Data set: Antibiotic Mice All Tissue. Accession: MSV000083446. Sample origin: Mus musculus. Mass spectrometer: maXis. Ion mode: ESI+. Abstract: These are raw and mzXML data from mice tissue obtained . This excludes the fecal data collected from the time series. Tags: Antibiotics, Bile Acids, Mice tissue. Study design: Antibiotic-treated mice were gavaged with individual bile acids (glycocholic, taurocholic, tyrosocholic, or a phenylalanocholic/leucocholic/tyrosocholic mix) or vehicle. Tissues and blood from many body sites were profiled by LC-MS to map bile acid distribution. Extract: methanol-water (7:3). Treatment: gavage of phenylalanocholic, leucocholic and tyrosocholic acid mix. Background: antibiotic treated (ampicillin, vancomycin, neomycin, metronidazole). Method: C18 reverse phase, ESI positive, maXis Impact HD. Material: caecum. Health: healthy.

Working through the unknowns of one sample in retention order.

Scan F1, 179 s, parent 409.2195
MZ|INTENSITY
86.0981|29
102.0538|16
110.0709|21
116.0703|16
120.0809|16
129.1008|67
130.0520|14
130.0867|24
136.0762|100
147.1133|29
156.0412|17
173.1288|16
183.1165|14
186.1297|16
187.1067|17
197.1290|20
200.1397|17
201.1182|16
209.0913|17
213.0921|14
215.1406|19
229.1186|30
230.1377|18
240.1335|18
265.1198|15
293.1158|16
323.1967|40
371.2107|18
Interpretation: Low-mass fragments fit 130.0867 C6H12NO2+, 116.0703 C5H10NO2+, 110.0709 C5H8N3+. Often a marker: 110.0709 (histidine immonium); isomers are possible. No confident formula. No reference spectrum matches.

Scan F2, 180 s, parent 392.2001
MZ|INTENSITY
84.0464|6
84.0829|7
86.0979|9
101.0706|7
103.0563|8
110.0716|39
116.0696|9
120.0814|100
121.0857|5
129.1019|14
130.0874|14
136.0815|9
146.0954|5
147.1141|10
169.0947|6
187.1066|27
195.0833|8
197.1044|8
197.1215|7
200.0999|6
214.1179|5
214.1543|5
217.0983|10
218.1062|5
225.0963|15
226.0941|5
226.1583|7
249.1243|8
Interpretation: Low-mass fragments fit 129.1019 C6H13N2O+, 116.0696 C5H10NO2+, 101.0706 C4H9N2O+. No confident formula. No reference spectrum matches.

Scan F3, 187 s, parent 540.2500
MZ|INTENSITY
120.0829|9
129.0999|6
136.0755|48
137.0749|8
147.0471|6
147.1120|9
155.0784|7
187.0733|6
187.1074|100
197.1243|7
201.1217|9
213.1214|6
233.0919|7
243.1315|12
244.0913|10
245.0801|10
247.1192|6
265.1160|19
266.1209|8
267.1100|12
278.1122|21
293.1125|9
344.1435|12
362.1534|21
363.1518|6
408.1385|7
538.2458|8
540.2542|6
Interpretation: Low-mass fragments fit 147.1120 C6H15N2O2+, 136.0755 C8H10NO+. Often a marker: 136.0755 (tyrosine immonium); isomers are possible. Formula candidates: C20H38N5O12+ 0.15. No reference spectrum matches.

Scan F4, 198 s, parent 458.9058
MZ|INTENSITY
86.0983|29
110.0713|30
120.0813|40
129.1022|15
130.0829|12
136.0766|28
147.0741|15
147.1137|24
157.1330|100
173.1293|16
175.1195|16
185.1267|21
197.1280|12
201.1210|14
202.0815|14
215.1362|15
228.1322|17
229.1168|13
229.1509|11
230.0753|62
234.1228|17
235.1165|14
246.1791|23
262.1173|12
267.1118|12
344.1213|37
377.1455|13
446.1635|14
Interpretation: Low-mass fragments fit 129.1022 C6H13N2O+. No confident formula. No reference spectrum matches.

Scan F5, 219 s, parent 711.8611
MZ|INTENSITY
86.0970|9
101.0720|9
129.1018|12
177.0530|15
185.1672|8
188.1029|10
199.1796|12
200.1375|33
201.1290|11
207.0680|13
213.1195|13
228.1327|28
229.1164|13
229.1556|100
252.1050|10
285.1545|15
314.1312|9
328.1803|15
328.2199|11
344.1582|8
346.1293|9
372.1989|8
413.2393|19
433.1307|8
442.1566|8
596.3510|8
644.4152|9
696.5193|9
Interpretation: Low-mass fragments fit 86.0970 C5H12N+. No confident formula. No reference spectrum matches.

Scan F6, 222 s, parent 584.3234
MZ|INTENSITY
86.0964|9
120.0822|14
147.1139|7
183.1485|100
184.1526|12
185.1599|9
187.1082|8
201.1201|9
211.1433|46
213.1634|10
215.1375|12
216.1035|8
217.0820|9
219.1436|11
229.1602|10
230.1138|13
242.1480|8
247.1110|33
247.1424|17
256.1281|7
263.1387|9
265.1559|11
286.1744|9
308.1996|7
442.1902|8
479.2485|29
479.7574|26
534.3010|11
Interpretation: Low-mass fragments fit 86.0964 C5H12N+. No confident formula. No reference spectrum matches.

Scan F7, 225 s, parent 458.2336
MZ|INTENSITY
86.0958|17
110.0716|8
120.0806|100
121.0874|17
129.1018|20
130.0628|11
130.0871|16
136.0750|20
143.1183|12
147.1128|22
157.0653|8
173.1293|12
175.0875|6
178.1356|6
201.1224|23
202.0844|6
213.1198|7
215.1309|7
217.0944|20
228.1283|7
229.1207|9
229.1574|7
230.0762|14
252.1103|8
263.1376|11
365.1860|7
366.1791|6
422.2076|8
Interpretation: Low-mass fragments fit 147.1128 C6H15N2O2+, 143.1183 C7H15N2O+, 86.0958 C5H12N+. Often a marker: 86.0958 (leucine or isoleucine immonium); isomers are possible. No confident formula. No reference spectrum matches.

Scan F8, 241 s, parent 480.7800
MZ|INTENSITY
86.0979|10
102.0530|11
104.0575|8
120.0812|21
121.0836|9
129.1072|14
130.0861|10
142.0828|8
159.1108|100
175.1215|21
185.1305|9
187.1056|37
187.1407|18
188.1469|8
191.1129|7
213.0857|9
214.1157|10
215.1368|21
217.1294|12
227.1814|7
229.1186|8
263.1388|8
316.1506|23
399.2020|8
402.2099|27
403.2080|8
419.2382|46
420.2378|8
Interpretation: Low-mass fragments fit 130.0861 C6H12NO2+. No confident formula. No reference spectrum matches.
